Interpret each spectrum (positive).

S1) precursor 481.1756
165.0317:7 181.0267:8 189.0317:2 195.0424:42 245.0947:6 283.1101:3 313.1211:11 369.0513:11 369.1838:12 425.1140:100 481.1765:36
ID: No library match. Ranked ion formulas (unconfirmed): C20H35O9P2+ (100% of fragment height); C25H31NaO6P+ (100% of fragment height). Mass differences fit C4H8 to 425.1140. Retention time: 5.1 min.

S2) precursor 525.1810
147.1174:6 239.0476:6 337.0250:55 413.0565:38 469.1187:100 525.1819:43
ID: Tentative composition C25H35O8P2+. Retention time: 5.2 min.
Peaks:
- 147.1174: C11H15+
- 239.0476: C11H12O4P+
- 337.0250: C11H15O8P2+
- 413.0565: C17H19O8P2+
- 469.1187: C21H27O8P2+ loss of C4H8
- 525.1819: C25H35O8P2+ precursor
Structure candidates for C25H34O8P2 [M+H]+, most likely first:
- 0.13 CC(C)(C)c1ccc(OP2(=O)OCC3(COP(=O)(Oc4ccccc4)OC3)CO2)c(C(C)(C)C)c1 (in silico)
- 0.87 none of these

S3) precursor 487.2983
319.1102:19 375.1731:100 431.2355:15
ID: Tentatively CC(C)(C)c1cc2c(c(C(C)(C)C)c1)OP(=O)(O)Oc1c(cc(C(C)(C)C)cc1C(C)(C)C)C2 (C29H43O4P, [M+H]+). Retention time: 5.2 min.
Peaks:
- 319.1102: C17H20O4P+
- 375.1731: C21H28O4P+
- 431.2355: C25H36O4P+ loss of C4H8
Structure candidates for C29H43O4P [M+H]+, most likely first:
- 0.54 CC(C)(C)c1cc2c(c(C(C)(C)C)c1)OP(=O)(O)Oc1c(cc(C(C)(C)C)cc1C(C)(C)C)C2
- 0.04 CC(C)(C)c1ccc2c(C(C)(C)C)c1Cc1c(C(C)(C)C)ccc(c1C(C)(C)C)OP(=O)(O)O2
- 0.04 COP1(=O)Oc2c(cc(C(C)(C)C)cc2C(C)(C)C)-c2cc(C(C)(C)C)cc(C(C)(C)C)c2O1
- 0.04 CC(C)(C)c1cc2c(c(C(C)(C)C)c1)Cc1c(cc(C(C)(C)C)cc1C(C)(C)C)OP(=O)(O)O2
- 0.34 none of these

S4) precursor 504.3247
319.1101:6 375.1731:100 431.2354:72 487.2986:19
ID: Tentative composition C29H47NO4P+. Retention time: 5.3 min.
Peaks:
- 319.1101: C17H20O4P+
- 375.1731: C21H28O4P+
- 431.2354: C25H36O4P+ loss of C4H11N
- 487.2986: C29H44O4P+ loss of NH3
Structure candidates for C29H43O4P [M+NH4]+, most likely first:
- 0.47 CC(C)(C)c1cc2c(c(C(C)(C)C)c1)OP(=O)(O)Oc1c(cc(C(C)(C)C)cc1C(C)(C)C)C2
- 0.53 none of these

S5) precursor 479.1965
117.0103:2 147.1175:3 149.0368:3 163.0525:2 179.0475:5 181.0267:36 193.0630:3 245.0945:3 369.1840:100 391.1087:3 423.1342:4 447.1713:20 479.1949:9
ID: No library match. Ranked ion formulas (unconfirmed): C21H37O8P2+ (98% of fragment height). Mass differences fit CH4O to 447.1713. Retention time: 5.3 min.

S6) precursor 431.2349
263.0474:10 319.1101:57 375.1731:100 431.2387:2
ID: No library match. Ranked ion formulas (unconfirmed): C25H36O4P+ (95% of fragment height). Mass differences fit C4H8 to 375.1731. Retention time: 5.4 min.

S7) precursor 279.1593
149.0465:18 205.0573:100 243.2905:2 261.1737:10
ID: Composition C16H23O4+; not identified further. This scan alone may not settle the call. Some main peaks are unassigned, so the spectrum may be mixed. Retention time: 5.5 min.

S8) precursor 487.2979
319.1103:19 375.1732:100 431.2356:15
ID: Tentatively CC(C)(C)c1cc2c(c(C(C)(C)C)c1)OP(=O)(O)Oc1c(cc(C(C)(C)C)cc1C(C)(C)C)C2 (C29H43O4P, [M+H]+). Likely class: Organic phosphoric acids and derivatives. Retention time: 5.7 min.
Peaks:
- 319.1103: C17H20O4P+
- 375.1732: C21H28O4P+
- 431.2356: C25H36O4P+ loss of C4H8
Structure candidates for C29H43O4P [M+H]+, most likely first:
- 0.54 CC(C)(C)c1cc2c(c(C(C)(C)C)c1)OP(=O)(O)Oc1c(cc(C(C)(C)C)cc1C(C)(C)C)C2
- 0.04 CC(C)(C)c1ccc2c(C(C)(C)C)c1Cc1c(C(C)(C)C)ccc(c1C(C)(C)C)OP(=O)(O)O2
- 0.04 COP1(=O)Oc2c(cc(C(C)(C)C)cc2C(C)(C)C)-c2cc(C(C)(C)C)cc(C(C)(C)C)c2O1
- 0.04 CC(C)(C)c1cc2c(c(C(C)(C)C)c1)Cc1c(cc(C(C)(C)C)cc1C(C)(C)C)OP(=O)(O)O2
- 0.34 none of these

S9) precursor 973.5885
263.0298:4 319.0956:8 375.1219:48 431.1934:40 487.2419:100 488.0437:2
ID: Tentative composition C58H87O8P2+. This scan alone may not settle the call. Retention time: 6.0 min.
Structure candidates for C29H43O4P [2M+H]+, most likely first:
- 0.30 CC(C)(C)c1cc2c(c(C(C)(C)C)c1)OP(=O)(O)Oc1c(cc(C(C)(C)C)cc1C(C)(C)C)C2
- 0.70 none of these

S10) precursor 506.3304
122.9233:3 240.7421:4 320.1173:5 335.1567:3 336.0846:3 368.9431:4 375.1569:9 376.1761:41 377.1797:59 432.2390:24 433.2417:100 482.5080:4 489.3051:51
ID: Tentative composition C29H47NO4P+. The selected precursor is its M+2 isotope peak. Retention time: 6.0 min.

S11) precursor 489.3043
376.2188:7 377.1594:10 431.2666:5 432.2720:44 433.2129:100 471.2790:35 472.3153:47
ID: Tentative composition C29H44O4P+. The selected precursor is its M+2 isotope peak. Retention time: 6.0 min.

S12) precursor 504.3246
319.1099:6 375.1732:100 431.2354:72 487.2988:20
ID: Tentative composition C29H47NO4P+. Retention time: 6.0 min.
Peaks:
- 319.1099: C17H20O4P+
- 375.1732: C21H28O4P+
- 431.2354: C25H36O4P+ loss of C4H11N
- 487.2988: C29H44O4P+ loss of NH3
Structure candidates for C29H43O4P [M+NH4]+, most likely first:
- 0.47 CC(C)(C)c1cc2c(c(C(C)(C)C)c1)OP(=O)(O)Oc1c(cc(C(C)(C)C)cc1C(C)(C)C)C2
- 0.53 none of these

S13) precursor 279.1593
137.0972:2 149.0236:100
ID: Tentatively Dibutyl phthalate, CCCCOC(=O)c1ccccc1C(=O)OCCCC or a related isomer (C16H22O4, [M+H]+). Likely class: Benzene and substituted derivatives. Retention time: 6.1 min.
Peaks:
- 149.0236: C8H5O3+
Structure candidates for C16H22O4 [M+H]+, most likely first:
- 0.52 Dibutyl phthalate, CCCCOC(=O)c1ccccc1C(=O)OCCCC
- 0.07 Diisobutyl phthalate, CC(C)COC(=O)c1ccccc1C(=O)OCC(C)C
- 0.05 MEHP, CCCCC(CC)COC(=O)c1ccccc1C(=O)O
- 0.36 none of these

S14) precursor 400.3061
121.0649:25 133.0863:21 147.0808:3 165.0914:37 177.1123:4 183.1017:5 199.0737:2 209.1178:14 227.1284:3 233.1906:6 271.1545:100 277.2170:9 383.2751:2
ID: Tentatively Triton X-45(n=4), CC(C)(C)CC(C)(C)c1ccc(OCCOCCOCCOCCO)cc1 (C22H38O5, [M+NH4]+). Retention time: 6.2 min.
Peaks:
- 121.0649: C8H9O+
- 165.0914: C10H13O2+
- 183.1017: C10H15O3+
- 209.1178: C12H17O3+
- 271.1545: C14H23O5+
Structure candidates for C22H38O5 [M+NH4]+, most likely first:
- 0.64 Triton X-45(n=4), CC(C)(C)CC(C)(C)c1ccc(OCCOCCOCCOCCO)cc1
- 0.04 CCCCCC(C)(C)c1ccc(OCCOCCOCCOCCO)cc1
- 0.32 none of these

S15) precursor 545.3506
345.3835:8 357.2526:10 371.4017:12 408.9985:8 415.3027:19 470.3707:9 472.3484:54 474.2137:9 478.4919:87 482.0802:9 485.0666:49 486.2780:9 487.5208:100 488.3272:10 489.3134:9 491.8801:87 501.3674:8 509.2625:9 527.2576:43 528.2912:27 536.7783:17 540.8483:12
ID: Tentative composition C31H50N2O4P+. Another ion of the same compound would help confirm this. Some main peaks are unassigned, so the spectrum may be mixed. Retention time: 6.2 min.

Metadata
Instrument: LTQ Velos ETD
Run type: pooled QC
Method: lipidomics LC-MS/MS positive mode
Project: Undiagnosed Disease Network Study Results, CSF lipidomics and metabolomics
